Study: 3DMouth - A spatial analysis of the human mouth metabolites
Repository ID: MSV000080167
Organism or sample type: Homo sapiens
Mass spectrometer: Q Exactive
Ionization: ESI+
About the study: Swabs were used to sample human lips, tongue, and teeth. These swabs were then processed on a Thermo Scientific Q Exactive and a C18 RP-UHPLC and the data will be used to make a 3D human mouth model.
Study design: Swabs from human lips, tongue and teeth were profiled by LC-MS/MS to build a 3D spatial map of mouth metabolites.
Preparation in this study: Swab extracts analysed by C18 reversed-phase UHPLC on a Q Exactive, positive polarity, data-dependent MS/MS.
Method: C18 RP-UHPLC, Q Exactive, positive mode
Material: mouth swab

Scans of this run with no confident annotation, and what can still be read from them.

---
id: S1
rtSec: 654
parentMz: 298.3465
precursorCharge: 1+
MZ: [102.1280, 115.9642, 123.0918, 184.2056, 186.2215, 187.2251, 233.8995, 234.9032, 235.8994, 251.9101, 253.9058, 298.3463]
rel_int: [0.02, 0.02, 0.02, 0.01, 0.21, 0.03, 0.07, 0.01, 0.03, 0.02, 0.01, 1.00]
annotation: ["C6H16N+", null, null, "C12H26N+", "C12H28N+", null, null, null, null, null, null, "C20H44N+ (precursor)"]
Interpretation: Best ion formula, uncertain: C20H44N+. (p = 0.84)

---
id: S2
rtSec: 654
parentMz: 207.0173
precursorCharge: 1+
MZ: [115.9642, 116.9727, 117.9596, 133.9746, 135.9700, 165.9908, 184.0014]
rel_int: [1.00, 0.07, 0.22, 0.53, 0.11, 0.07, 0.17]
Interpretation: Reads as inorganic or metal-containing ion. (p = 0.80)

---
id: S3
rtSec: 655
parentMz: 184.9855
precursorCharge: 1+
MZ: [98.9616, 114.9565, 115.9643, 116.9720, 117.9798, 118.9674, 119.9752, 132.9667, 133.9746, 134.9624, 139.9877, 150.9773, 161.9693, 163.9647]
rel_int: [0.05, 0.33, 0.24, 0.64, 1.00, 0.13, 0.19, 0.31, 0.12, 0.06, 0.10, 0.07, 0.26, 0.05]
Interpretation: Reads as inorganic or metal-containing ion. (p = 0.80)

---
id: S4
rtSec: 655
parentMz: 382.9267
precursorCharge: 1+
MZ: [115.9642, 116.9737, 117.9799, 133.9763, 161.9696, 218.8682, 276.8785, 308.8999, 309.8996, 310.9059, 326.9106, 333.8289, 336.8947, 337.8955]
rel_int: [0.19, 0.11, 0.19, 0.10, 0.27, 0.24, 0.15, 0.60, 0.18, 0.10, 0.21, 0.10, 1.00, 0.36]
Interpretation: Reads as inorganic or metal-containing ion. (p = 0.80)

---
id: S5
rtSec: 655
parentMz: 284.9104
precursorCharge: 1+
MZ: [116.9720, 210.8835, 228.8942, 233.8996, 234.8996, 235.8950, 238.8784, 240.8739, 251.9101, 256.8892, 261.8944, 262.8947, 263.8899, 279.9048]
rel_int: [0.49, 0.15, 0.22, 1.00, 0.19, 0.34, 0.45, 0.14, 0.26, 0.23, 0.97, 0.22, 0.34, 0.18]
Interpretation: Reads as inorganic or metal-containing ion. (p = 0.80)

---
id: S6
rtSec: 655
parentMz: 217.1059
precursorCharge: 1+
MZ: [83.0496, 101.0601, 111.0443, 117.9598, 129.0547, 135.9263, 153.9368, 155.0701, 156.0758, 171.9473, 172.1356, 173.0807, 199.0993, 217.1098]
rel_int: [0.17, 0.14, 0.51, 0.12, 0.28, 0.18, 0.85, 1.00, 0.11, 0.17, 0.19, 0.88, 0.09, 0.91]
annotation: ["C5H7O+", "C5H9O2+", "C6H7O2+", null, "C6H9O3+", null, null, null, null, null, null, null, null, "C10H17O5+ (precursor)"]
Interpretation: Tentatively Lactone G (AA-DEG), O=C1CCCCC(=O)OCCOCCO1 (C10H16O5, [M+H]+). (p = 0.67).
Structure candidates for C10H16O5 [M+H]+, most likely first: Lactone G (AA-DEG), O=C1CCCCC(=O)OCCOCCO1 (67%); none of these (33%)

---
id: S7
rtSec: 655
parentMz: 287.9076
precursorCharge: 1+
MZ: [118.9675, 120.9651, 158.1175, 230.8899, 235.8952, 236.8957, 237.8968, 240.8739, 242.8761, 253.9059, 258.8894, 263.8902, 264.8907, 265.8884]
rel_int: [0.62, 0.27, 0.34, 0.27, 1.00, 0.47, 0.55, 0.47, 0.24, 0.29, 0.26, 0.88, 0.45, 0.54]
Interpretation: Reads as inorganic or metal-containing ion. (p = 0.80)

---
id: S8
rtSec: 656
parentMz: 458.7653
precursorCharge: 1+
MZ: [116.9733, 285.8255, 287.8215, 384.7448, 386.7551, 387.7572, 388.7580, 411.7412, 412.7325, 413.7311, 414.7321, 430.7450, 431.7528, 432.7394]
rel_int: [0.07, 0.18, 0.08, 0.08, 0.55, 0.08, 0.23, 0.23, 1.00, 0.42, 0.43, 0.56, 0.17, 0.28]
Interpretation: Reads as inorganic or metal-containing ion. (p = 0.80)

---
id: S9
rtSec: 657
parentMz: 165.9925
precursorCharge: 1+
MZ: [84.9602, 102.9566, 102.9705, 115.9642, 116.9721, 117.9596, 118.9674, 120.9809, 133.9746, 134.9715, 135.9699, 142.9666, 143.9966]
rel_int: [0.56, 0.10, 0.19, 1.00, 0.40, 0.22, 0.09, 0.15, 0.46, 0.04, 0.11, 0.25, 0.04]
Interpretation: Reads as inorganic or metal-containing ion. (p = 0.80)

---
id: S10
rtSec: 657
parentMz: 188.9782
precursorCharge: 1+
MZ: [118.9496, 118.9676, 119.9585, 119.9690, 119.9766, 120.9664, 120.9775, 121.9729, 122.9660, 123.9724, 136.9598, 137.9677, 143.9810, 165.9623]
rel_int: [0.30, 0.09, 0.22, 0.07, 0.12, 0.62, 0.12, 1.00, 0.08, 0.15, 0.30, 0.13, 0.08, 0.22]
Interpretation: Reads as inorganic or metal-containing ion. (p = 0.80)

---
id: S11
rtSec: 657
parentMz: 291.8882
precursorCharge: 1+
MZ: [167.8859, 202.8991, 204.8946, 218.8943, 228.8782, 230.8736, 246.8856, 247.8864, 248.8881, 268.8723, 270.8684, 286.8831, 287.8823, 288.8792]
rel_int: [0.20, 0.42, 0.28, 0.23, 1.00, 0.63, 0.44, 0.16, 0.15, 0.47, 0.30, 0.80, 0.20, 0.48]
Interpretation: Reads as inorganic or metal-containing ion. (p = 0.80)

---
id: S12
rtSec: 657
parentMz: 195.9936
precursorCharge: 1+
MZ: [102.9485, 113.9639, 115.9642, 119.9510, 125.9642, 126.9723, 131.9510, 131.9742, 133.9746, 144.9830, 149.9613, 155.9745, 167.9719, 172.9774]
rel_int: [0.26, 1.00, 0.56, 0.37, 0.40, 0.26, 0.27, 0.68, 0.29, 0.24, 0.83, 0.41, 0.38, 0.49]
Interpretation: Reads as inorganic or metal-containing ion. (p = 0.80)

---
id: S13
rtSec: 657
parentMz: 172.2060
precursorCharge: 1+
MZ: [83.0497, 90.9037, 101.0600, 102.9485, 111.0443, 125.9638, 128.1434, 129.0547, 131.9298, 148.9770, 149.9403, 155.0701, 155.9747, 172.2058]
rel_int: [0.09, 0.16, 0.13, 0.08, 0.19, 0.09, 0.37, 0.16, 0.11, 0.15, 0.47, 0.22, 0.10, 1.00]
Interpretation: Ion C11H26N+, likely [M+H]+ of C11H25N; structure open. Much of the strong signal is not assigned to this ion.

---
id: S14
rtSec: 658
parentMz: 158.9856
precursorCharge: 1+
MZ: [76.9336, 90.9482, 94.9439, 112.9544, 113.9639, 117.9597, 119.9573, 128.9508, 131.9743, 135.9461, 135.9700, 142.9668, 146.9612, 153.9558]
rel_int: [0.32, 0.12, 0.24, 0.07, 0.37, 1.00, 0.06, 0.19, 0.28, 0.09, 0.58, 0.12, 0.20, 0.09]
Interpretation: Reads as inorganic or metal-containing ion. (p = 0.80)

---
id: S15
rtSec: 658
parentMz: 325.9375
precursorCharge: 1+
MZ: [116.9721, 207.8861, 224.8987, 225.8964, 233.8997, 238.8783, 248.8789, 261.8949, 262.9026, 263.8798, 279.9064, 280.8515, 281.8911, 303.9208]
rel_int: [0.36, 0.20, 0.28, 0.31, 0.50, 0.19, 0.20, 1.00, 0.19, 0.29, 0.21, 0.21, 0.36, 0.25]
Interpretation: Reads as inorganic or metal-containing ion. This scan alone may not settle the call. (p = 0.78)
